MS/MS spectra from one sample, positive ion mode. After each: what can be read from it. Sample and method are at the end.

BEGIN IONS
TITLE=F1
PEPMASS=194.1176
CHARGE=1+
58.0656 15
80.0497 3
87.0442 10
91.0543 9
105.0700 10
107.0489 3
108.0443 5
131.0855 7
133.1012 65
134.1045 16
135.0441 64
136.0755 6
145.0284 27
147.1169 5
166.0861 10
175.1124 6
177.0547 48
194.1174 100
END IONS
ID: C11H16NO2+; most likely C11H15NO2 as [M+H]+. No structure assigned. tR 129 s.
Peak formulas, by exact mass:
- m/z 58.0656 C3H8N+
- m/z 80.0497 C5H6N+
- m/z 87.0442 C4H7O2+
- m/z 91.0543 C7H7+
- m/z 105.0700 C8H9+
- m/z 107.0489 C7H7O+
- m/z 108.0443 C6H6NO+
- m/z 131.0855 C10H11+
- m/z 133.1012 C10H13+
- m/z 135.0441 C8H7O2+
- m/z 136.0755 C8H10NO+
- m/z 166.0861 C9H12NO2+
- m/z 194.1174 precursor

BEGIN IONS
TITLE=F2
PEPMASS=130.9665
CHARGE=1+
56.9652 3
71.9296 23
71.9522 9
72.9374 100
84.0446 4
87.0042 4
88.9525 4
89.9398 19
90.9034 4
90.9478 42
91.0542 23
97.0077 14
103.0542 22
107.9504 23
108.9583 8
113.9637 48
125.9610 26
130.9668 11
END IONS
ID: Reads as inorganic or metal-containing ion. tR 130 s.

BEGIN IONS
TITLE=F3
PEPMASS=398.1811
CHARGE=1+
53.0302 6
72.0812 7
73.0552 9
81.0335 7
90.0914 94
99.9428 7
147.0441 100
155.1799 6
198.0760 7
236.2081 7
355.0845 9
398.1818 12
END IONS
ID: Formula candidates: C19H28NO8+ (score 0.73, explains 69%). Assuming C19H28NO8+: main product ions: 198.0760 C9H12NO4+, 155.1799 C11H23+, 147.0441 C9H7O2+, 81.0335 C5H5O+. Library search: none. tR 132 s.

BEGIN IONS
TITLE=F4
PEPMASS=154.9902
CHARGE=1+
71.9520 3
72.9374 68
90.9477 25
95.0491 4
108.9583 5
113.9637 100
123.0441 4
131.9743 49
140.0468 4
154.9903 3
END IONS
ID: Reads as inorganic or metal-containing ion. tR 132 s.

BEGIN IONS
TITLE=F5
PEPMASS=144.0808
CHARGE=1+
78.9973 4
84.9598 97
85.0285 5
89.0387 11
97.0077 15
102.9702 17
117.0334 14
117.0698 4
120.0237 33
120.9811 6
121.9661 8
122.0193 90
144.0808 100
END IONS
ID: Best ion formula, uncertain: C10H10N+. The call may need more than this one scan. Much of the strong signal is not assigned to this ion. tR 132 s.

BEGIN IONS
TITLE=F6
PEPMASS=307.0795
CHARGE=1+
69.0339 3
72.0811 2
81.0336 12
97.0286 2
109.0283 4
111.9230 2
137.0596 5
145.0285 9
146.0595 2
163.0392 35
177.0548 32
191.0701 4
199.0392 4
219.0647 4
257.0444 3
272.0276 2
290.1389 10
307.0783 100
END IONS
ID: Small ions: 109.0283 C6H5O2+, 97.0286 C5H5O2+, 81.0336 C5H5O+, 72.0811 C4H10N+, 69.0339 C4H5O+. No confident formula. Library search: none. tR 134 s.

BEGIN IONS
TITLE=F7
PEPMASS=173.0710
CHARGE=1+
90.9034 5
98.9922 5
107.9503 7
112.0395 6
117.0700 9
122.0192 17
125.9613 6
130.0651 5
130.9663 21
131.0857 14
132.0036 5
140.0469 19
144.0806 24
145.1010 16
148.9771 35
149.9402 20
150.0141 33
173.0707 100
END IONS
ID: Best ion formula, uncertain: C10H9N2O+. This ion alone may not settle the call. Much of the strong signal is not assigned to this ion. tR 135 s.

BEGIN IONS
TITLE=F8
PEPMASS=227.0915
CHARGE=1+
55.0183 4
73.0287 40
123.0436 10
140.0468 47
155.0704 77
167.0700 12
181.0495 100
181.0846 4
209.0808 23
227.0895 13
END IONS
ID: [M+H]+ of C11H14O5, probably COc1cc(C(=O)CCO)cc(OC)c1O. Likely class: Organooxygen compounds. tR 136 s.
Possible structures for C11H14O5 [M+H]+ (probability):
- COc1cc(C(=O)CCO)cc(OC)c1O: 0.73
- other: 0.27
Peak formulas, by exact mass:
- m/z 55.0183 C3H3O+
- m/z 73.0287 C3H5O2+
- m/z 123.0436 C7H7O2+
- m/z 140.0468 C7H8O3+•
- m/z 155.0704 C8H11O3+
- m/z 167.0700 C9H11O3+
- m/z 181.0495 C9H9O4+
- m/z 209.0808 C11H13O4+
- m/z 227.0895 precursor

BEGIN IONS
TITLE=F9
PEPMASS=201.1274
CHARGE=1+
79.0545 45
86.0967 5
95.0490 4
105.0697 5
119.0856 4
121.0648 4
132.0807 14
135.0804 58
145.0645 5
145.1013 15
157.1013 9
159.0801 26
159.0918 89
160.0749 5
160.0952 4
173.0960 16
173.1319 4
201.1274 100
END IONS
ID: The ion is C14H17O+. tR 138 s.
Peak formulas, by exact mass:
- m/z 79.0545 C6H7+
- m/z 95.0490 C6H7O+
- m/z 105.0697 C8H9+
- m/z 119.0856 C9H11+
- m/z 121.0648 C8H9O+
- m/z 135.0804 C9H11O+
- m/z 145.0645 C10H9O+
- m/z 145.1013 C11H13+
- m/z 157.1013 C12H13+
- m/z 159.0801 C11H11O+
- m/z 173.0960 C12H13O+
- m/z 173.1319 C13H17+
- m/z 201.1274 precursor

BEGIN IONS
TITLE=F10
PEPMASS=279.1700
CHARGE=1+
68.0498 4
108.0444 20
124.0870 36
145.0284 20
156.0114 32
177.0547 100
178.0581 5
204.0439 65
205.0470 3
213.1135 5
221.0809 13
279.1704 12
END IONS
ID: The ion is C15H23N2O3+. This scan alone may not settle the call. tR 138 s.

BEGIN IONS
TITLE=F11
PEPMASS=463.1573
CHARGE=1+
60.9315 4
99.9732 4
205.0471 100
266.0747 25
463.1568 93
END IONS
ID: Best ion formula, uncertain: C21H28NaO10+. tR 139 s.
Peak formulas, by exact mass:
- m/z 205.0471 C9H10NaO4+
- m/z 463.1568 precursor

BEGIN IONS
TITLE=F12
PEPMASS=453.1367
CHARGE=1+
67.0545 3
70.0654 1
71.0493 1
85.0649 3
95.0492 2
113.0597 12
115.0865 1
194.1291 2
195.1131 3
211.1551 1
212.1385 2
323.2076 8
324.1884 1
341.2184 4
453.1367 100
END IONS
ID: Best ion formula, uncertain: C19H26NaO11+. tR 139 s.
Peak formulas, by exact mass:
- m/z 67.0545 C5H7+
- m/z 71.0493 C4H7O+
- m/z 85.0649 C5H9O+
- m/z 95.0492 C6H7O+
- m/z 113.0597 C6H9O2+
- m/z 194.1291 C12H18O2+•
- m/z 453.1367 precursor

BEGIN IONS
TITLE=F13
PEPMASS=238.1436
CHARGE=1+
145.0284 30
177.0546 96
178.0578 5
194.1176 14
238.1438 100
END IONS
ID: Best ion formula, uncertain: C13H20NO3+. This scan alone may not settle the call. Much of the strong signal is not assigned to this ion. tR 140 s.

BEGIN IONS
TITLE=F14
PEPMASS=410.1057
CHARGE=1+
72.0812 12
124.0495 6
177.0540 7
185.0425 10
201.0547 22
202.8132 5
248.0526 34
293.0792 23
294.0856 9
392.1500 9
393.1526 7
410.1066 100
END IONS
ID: C16H21NNaO10+; most likely C16H21NO10 as [M+Na]+. No structure assigned. This scan alone may not settle the call. tR 142 s.
Possible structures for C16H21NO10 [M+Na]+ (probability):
- COc1ccc2c(c1OC)OC(OC1OC(CO)C(O)C(O)C1O)C(=O)N2: 0.38
- CON1C(=O)C(OC2OC(CO)C(O)C(O)C2O)Oc2cc(CO)ccc21: 0.03
- other: 0.59
Peak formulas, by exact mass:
- m/z 72.0812 C4H10N+
- m/z 177.0540 C10H9O3+
- m/z 185.0425 C6H10NaO5+
- m/z 201.0547 C12H9O3+
- m/z 248.0526 C10H11NNaO5+
- m/z 410.1066 precursor

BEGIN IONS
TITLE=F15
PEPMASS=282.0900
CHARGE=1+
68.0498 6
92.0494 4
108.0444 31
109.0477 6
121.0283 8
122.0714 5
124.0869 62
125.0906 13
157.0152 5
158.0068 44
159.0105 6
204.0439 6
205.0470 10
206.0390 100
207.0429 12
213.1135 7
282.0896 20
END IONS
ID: Small ions: 124.0869 C6H10N3+, 108.0444 C6H6NO+, 68.0498 C4H6N+. No confident formula. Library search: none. tR 142 s.

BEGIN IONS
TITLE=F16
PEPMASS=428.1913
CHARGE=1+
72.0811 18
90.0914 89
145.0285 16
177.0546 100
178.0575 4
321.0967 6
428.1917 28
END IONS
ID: Formula candidates: C20H30NO9+ (score 0.85, explains 81%). Assuming C20H30NO9+: fragments: 177.0546 C10H9O3+, 145.0285 C9H5O2+. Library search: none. tR 143 s.

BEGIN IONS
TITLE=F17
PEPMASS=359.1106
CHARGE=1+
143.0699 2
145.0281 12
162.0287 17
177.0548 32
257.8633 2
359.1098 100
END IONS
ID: Best ion formula, uncertain: C17H20NaO7+. This scan alone may not settle the call. tR 143 s.
Peak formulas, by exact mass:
- m/z 143.0699 C7H11O3+
- m/z 145.0281 C9H5O2+
- m/z 162.0287 C7H7NaO3+•
- m/z 177.0548 C10H9O3+
- m/z 359.1098 precursor

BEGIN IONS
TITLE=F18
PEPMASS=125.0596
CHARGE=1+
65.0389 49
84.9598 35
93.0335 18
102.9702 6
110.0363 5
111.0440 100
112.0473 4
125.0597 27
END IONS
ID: [M+H]+ of C7H8O2, probably Guaiacol, COc1ccccc1O. tR 144 s.
Possible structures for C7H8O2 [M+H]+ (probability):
- Guaiacol, COc1ccccc1O: 0.85
- methyl cyclopenta-1,4-diene-1-carboxylate, COC(=O)C1=CCC=C1: 0.06
- other: 0.09
Peak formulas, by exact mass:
- m/z 65.0389 C5H5+
- m/z 93.0335 C6H5O+
- m/z 111.0440 C6H7O2+
- m/z 125.0597 precursor

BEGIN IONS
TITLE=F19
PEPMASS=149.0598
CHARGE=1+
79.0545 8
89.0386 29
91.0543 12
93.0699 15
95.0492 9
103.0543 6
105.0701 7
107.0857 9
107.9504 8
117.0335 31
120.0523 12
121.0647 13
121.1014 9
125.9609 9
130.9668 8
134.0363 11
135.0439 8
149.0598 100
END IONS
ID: The ion is C9H9O2+. This scan alone may not settle the call. tR 145 s.
Peak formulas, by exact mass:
- m/z 79.0545 C6H7+
- m/z 89.0386 C7H5+
- m/z 91.0543 C7H7+
- m/z 93.0699 C7H9+
- m/z 95.0492 C6H7O+
- m/z 103.0543 C8H7+
- m/z 105.0701 C8H9+
- m/z 117.0335 C8H5O+
- m/z 121.0647 C8H9O+
- m/z 134.0363 C8H6O2+•
- m/z 135.0439 C8H7O2+
- m/z 149.0598 precursor

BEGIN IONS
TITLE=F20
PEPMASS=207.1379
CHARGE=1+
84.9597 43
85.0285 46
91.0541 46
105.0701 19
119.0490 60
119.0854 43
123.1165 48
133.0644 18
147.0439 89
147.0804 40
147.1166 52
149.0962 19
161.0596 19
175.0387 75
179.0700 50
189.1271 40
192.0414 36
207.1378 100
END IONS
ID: The ion is C13H19O2+. tR 147 s.
Possible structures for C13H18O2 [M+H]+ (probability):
- CC1=CCC2(O1)C(C)=CC(=O)CC2(C)C: 0.25
- 3-ethyl-5,7-dimethyl-3,4-dihydro-1H-isochromen-8-ol, CCC1Cc2c(C)cc(C)c(O)c2CO1: 0.05
- other: 0.70
Peak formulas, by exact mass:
- m/z 85.0285 C4H5O2+
- m/z 91.0541 C7H7+
- m/z 105.0701 C8H9+
- m/z 119.0490 C8H7O+
- m/z 119.0854 C9H11+
- m/z 123.1165 C9H15+
- m/z 133.0644 C9H9O+
- m/z 147.0804 C10H11O+
- m/z 147.1166 C11H15+
- m/z 149.0962 C10H13O+
- m/z 189.1271 C13H17O+
- m/z 207.1378 precursor

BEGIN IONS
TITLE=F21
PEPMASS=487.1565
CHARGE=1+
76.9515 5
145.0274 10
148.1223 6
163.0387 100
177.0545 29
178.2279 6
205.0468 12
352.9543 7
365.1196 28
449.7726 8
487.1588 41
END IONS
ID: Formula candidates: C23H28NaO10+ (score 0.66, explains 66%). If right, neutral C23H28O10, [M+Na]+. Assuming C23H28NaO10+: fragments: 365.1196 C16H22NaO8+, 205.0468 C9H10NaO4+, 177.0545 C10H9O3+, 163.0387 C9H7O3+, 145.0274 C9H5O2+. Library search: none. tR 148 s.

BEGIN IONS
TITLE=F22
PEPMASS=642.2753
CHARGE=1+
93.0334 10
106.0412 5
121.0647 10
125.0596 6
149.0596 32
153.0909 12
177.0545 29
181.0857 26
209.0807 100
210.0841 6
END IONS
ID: C30H44NO14+; most likely C30H40O14 as [M+NH4]+. No structure assigned. tR 148 s.
Peak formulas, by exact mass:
- m/z 93.0334 C6H5O+
- m/z 121.0647 C8H9O+
- m/z 125.0596 C7H9O2+
- m/z 149.0596 C9H9O2+
- m/z 153.0909 C9H13O2+
- m/z 177.0545 C10H9O3+
- m/z 181.0857 C10H13O3+
- m/z 209.0807 C11H13O4+

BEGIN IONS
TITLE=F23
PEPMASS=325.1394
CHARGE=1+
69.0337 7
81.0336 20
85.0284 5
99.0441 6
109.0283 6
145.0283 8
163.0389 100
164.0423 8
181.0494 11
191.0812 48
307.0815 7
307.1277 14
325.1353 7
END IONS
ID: [M+H]+ of C15H20N2O6, probably Quinoxalinedione + 2Methyl +, Cc1cc2[nH]c(=O)c(=O)n(CC(O)C(O)C(O)CO)c2cc1C. tR 149 s.
Possible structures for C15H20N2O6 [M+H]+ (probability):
- Quinoxalinedione + 2Methyl +, Cc1cc2[nH]c(=O)c(=O)n(CC(O)C(O)C(O)CO)c2cc1C: 0.76
- other: 0.24
Peak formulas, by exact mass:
- m/z 69.0337 C4H5O+
- m/z 81.0336 C5H5O+
- m/z 85.0284 C4H5O2+
- m/z 99.0441 C5H7O2+
- m/z 109.0283 C6H5O2+
- m/z 145.0283 C9H5O2+
- m/z 163.0389 C9H7O3+
- m/z 181.0494 C9H9O4+
- m/z 191.0812 C10H11N2O2+
- m/z 307.1277 C15H19N2O5+

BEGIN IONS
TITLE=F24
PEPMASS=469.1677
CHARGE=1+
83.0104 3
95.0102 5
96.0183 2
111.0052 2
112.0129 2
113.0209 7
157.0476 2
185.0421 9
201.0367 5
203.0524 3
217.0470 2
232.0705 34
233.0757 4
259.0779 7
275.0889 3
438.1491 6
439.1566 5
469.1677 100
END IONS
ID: [M+Na]+ of C20H30O11; a weak lead is COc1cc(C=CCO)cc(OC)c1OC(CO)COC1OC(CO)C(O)C(O)C1O or something close to it. tR 150 s.
Possible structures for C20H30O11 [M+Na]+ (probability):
- COc1cc(C=CCO)cc(OC)c1OC(CO)COC1OC(CO)C(O)C(O)C1O: 0.65
- other: 0.35
Peak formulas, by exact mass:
- m/z 83.0104 C2H4NaO2+
- m/z 95.0102 C3H4NaO2+
- m/z 111.0052 C3H4NaO3+
- m/z 113.0209 C3H6NaO3+
- m/z 157.0476 C5H10NaO4+
- m/z 185.0421 C6H10NaO5+
- m/z 201.0367 C6H10NaO6+
- m/z 203.0524 C6H12NaO6+
- m/z 217.0470 C10H10NaO4+
- m/z 232.0705 C11H13NaO4+•
- m/z 259.0779 C9H16NaO7+
- m/z 275.0889 C13H16NaO5+
- m/z 438.1491 C19H27NaO10+•
- m/z 439.1566 C19H28NaO10+
- m/z 469.1677 precursor

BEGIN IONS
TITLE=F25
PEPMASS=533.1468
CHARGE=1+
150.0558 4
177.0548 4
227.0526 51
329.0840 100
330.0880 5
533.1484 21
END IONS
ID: C20H30NaO15+; most likely C20H30O15 as [M+Na]+. No structure assigned. tR 150 s.
Possible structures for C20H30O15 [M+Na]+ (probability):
- CC(=O)OCC1OC(OC2(COC(C)=O)OC(CO)C(O)C2O)C(OC(C)=O)C(O)C1OC(C)=O: 0.06
- CC(=O)OCC1OC(OC2(COC(C)=O)OC(CO)C(O)C2O)C(OC(C)=O)C(OC(C)=O)C1O: 0.05
- other: 0.89
Peak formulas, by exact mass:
- m/z 227.0526 C8H12NaO6+
- m/z 329.0840 C12H18NaO9+
- m/z 533.1484 precursor

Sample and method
Source given for the study: C57BL/6N
Mass spectrometer: Q Exactive
Time: post stress
Material: rodent bedding
Method: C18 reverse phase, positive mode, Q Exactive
Latitude and longitude as deposited: 42.06 N, 87.67 W
Extract: methanol-water (1:1)
Dataset: ONR Primary - Stool
MassIVE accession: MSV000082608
